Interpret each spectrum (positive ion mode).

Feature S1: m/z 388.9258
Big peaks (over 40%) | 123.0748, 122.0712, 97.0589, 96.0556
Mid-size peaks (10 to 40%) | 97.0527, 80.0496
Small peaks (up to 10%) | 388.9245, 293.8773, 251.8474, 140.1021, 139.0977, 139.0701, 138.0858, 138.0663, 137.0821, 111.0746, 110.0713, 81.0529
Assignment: Low-mass fragments fit 138.0663 C6H8N3O+, 137.0821 C6H9N4+, 122.0712 C6H8N3+, 110.0713 C5H8N3+, 96.0556 C4H6N3+, 80.0496 C5H6N+. Eluted at 211 s.

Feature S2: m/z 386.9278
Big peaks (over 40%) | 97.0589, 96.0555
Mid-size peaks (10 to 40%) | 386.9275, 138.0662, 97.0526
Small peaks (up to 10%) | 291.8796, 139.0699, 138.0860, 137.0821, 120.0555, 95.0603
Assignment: Tentative composition C11H10Br2N5O+. The selected precursor is its M+1 isotope peak. Eluted at 212 s.

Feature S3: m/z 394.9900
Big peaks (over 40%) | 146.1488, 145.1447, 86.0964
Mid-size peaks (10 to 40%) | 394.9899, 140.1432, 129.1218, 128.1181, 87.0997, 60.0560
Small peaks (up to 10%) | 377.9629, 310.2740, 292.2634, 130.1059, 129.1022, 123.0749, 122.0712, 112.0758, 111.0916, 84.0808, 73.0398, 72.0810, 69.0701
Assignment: Ion C11H18Br2N5O+, likely [M+H]+ of C11H17Br2N5O; structure open. Likely class: Carboxylic acids and derivatives. The selected precursor is its M+1 isotope peak. Eluted at 198 s.

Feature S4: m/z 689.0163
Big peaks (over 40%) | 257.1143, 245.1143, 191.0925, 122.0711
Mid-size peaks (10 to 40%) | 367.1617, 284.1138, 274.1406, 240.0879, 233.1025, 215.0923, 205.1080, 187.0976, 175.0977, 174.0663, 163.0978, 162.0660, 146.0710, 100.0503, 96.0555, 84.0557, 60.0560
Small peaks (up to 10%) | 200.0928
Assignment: Low-mass fragments fit 163.0978 C8H11N4+, 146.0710 C8H8N3+, 122.0711 C6H8N3+, 100.0503 C3H6N3O+, 96.0555 C4H6N3+, 84.0557 C3H6N3+. Eluted at 197 s.

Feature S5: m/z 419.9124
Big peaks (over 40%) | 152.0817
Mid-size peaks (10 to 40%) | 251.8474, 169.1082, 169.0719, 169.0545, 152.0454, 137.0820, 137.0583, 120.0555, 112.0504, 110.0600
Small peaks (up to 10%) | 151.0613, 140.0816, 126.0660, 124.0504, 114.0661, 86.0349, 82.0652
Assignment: Low-mass fragments fit 169.1082 C7H13N4O+, 169.0719 C6H9N4O2+, 152.0817 C7H10N3O+, 152.0454 C6H6N3O2+, 137.0820 C6H9N4+, 120.0555 C6H6N3+, 112.0504 C4H6N3O+, 110.0600 C6H8NO+. Eluted at 202 s.

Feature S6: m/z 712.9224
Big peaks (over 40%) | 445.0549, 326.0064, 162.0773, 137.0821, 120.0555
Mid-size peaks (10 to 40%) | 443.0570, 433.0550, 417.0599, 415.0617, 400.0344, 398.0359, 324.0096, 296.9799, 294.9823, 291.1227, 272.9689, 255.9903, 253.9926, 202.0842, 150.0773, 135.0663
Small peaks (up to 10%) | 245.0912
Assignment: Low-mass fragments fit 162.0773 C7H8N5+, 150.0773 C6H8N5+, 137.0821 C6H9N4+, 135.0663 C6H7N4+, 120.0555 C6H6N3+. Eluted at 203 s.

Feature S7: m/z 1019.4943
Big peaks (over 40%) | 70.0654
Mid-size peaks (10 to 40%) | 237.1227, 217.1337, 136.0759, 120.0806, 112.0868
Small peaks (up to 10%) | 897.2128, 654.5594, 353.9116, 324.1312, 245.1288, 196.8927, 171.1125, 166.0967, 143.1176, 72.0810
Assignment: Low-mass fragments fit 171.1125 C8H15N2O2+, 143.1176 C7H15N2O+, 136.0759 C8H10NO+, 120.0806 C8H10N+, 112.0868 C5H10N3+, 72.0810 C4H10N+, 70.0654 C4H8N+. Eluted at 210 s.

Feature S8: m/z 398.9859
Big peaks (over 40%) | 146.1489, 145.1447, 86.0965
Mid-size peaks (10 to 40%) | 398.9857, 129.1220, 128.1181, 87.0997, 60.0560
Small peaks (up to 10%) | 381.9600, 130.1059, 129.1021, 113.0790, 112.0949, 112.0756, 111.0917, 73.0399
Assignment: Low-mass fragments fit 145.1447 C6H17N4+, 129.1021 C6H13N2O+, 128.1181 C6H14N3+, 86.0965 C5H12N+. Eluted at 199 s.

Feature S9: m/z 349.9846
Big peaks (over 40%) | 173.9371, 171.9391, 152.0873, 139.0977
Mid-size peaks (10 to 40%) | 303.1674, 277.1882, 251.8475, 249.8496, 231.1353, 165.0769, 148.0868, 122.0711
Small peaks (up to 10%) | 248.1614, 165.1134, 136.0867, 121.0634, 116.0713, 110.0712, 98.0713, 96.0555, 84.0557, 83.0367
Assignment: Low-mass fragments fit 148.0868 C8H10N3+, 139.0977 C6H11N4+, 136.0867 C7H10N3+, 122.0711 C6H8N3+, 98.0713 C4H8N3+, 96.0555 C4H6N3+, 84.0557 C3H6N3+. Eluted at 212 s.

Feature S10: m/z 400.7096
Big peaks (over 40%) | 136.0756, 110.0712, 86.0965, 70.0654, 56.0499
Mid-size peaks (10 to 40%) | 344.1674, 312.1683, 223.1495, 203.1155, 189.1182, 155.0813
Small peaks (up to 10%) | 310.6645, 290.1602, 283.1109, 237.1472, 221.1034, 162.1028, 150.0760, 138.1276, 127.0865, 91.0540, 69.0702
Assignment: Low-mass fragments fit 155.0813 C7H11N2O2+, 150.0760 C5H12NO4+, 138.1276 C9H16N+, 136.0756 C8H10NO+, 110.0712 C5H8N3+, 86.0965 C5H12N+, 70.0654 C4H8N+, 69.0702 C5H9+. Eluted at 213 s.

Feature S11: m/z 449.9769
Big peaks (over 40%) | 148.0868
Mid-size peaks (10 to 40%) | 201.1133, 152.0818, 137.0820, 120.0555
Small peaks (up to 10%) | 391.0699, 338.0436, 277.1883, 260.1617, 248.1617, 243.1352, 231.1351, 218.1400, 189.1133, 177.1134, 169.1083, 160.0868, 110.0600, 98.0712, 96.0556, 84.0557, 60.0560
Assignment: Low-mass fragments fit 169.1083 C7H13N4O+, 160.0868 C9H10N3+, 152.0818 C7H10N3O+, 148.0868 C8H10N3+, 137.0820 C6H9N4+, 120.0555 C6H6N3+, 98.0712 C4H8N3+, 84.0557 C3H6N3+. Eluted at 201 s.

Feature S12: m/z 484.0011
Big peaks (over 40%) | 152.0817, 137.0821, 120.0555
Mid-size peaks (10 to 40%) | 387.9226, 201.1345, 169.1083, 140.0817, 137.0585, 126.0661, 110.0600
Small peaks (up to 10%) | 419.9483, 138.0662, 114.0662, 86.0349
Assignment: Low-mass fragments fit 169.1083 C7H13N4O+, 152.0817 C7H10N3O+, 140.0817 C6H10N3O+, 137.0821 C6H9N4+, 126.0661 C5H8N3O+, 120.0555 C6H6N3+, 114.0662 C4H8N3O+, 110.0600 C6H8NO+. Eluted at 208 s.

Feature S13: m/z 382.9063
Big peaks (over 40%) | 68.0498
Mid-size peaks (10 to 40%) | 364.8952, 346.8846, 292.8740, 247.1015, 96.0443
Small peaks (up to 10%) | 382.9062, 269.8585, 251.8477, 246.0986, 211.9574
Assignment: Losses from the precursor: H2O to 364.8952, 2 H2O to 346.8846. Low-mass fragments fit 96.0443 C5H6NO+, 68.0498 C4H6N+. Eluted at 201 s.

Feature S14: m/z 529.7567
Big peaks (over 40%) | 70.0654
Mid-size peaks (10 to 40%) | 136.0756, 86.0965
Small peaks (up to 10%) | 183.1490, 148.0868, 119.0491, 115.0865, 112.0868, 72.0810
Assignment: Low-mass fragments fit 148.0868 C8H10N3+, 136.0756 C8H10NO+, 115.0865 C5H11N2O+, 112.0868 C5H10N3+, 86.0965 C5H12N+, 70.0654 C4H8N+. Eluted at 211 s.

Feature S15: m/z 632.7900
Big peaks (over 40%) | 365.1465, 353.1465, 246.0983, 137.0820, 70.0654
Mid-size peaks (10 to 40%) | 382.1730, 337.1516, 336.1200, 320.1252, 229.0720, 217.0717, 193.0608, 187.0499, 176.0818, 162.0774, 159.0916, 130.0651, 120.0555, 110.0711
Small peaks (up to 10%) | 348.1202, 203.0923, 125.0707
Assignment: Low-mass fragments fit 162.0774 C7H8N5+, 159.0916 C10H11N2+, 137.0820 C6H9N4+, 130.0651 C9H8N+, 125.0707 C6H9N2O+, 120.0555 C6H6N3+, 110.0711 C5H8N3+, 70.0654 C4H8N+. Eluted at 198 s.

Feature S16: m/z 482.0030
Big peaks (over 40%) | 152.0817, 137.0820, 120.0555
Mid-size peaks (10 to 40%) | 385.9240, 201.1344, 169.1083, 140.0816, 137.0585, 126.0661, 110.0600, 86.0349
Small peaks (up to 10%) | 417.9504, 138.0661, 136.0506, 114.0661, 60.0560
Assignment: Low-mass fragments fit 169.1083 C7H13N4O+, 152.0817 C7H10N3O+, 140.0816 C6H10N3O+, 137.0820 C6H9N4+, 126.0661 C5H8N3O+, 120.0555 C6H6N3+, 114.0661 C4H8N3O+, 110.0600 C6H8NO+. Eluted at 209 s.

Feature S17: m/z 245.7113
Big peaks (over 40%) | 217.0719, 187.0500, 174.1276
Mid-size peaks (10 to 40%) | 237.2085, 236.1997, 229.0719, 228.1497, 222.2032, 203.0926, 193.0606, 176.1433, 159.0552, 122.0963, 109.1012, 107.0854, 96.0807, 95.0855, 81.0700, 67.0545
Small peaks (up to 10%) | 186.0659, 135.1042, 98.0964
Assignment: Unassigned. Eluted at 214 s.

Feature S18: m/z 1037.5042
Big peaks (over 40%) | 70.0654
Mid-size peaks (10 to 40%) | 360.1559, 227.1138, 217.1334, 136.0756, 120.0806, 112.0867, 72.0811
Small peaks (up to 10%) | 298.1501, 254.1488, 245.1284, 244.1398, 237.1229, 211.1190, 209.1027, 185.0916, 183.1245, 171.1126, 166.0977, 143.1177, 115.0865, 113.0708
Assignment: Fragment formulas: 217.1334 C13H17N2O+, 136.0756 C8H10NO+, 70.0654 C4H8N+. Tentative composition C48H69N12O14+. Eluted at 201 s.

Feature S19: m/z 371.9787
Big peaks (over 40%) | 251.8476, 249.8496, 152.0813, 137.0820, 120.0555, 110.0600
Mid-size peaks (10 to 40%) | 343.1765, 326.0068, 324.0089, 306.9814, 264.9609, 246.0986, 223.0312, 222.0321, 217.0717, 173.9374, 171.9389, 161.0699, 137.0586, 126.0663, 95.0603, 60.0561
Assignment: Low-mass fragments fit 152.0813 C7H10N3O+, 137.0820 C6H9N4+, 126.0663 C5H8N3O+, 120.0555 C6H6N3+, 110.0600 C6H8NO+, 95.0603 C5H7N2+. Eluted at 214 s.

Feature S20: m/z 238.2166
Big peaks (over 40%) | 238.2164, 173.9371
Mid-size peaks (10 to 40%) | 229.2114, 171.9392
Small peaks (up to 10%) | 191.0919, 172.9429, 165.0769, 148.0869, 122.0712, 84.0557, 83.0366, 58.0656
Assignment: Composition C15H28NO+; not identified further. A better scan would help confirm this. Much of the strong signal is not assigned to this ion. Eluted at 202 s.

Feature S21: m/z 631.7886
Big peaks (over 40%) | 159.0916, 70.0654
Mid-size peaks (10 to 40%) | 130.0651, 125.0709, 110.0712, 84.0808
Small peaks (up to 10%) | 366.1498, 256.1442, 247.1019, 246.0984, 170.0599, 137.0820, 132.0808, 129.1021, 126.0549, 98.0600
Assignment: Low-mass fragments fit 159.0916 C10H11N2+, 132.0808 C9H10N+, 130.0651 C9H8N+, 125.0709 C6H9N2O+, 110.0712 C5H8N3+, 98.0600 C5H8NO+, 84.0808 C5H10N+, 70.0654 C4H8N+. Eluted at 196 s.

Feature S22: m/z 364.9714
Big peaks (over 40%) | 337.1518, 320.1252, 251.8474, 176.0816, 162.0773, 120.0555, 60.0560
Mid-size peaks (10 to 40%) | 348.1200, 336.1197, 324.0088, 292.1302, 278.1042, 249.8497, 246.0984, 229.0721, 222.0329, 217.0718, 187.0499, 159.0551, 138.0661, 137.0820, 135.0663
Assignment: Low-mass fragments fit 162.0773 C7H8N5+, 138.0661 C6H8N3O+, 137.0820 C6H9N4+, 135.0663 C6H7N4+, 120.0555 C6H6N3+. Eluted at 205 s.

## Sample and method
Source given for the study: environmental samples
Mass spectrometer: Q Exactive
Method: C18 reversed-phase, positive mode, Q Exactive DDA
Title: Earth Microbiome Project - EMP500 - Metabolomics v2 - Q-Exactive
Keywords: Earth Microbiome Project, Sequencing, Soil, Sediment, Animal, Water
